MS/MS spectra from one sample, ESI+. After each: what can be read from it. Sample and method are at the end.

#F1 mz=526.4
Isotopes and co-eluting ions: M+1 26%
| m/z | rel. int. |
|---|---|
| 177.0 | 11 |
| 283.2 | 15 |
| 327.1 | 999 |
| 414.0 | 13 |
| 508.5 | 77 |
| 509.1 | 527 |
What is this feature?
Tentative composition C27H60NO8+. The call may need more than this one scan. It comes off at 4551 s. Energy setting: 35.

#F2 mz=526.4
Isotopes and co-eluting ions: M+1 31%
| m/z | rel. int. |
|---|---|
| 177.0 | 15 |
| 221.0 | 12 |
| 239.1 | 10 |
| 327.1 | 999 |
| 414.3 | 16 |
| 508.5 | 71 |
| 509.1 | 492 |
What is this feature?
Tentative composition C27H60NO8+. The call may need more than this one scan. It comes off at 4607 s. Energy setting: 35.

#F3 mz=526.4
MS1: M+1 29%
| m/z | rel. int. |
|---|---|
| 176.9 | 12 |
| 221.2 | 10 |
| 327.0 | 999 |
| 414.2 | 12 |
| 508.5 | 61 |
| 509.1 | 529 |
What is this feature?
Tentative composition C27H60NO8+. The call may need more than this one scan. It comes off at 4680 s. Energy setting: 35.

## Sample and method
Species named by the depositors: Solanum lycopersicum
Acquired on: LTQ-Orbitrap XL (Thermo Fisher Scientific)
Run details: organism: Solanum lycopersicum; dev stage: stage 2 fruit; isolate: KTP001; tissue: fruit
Data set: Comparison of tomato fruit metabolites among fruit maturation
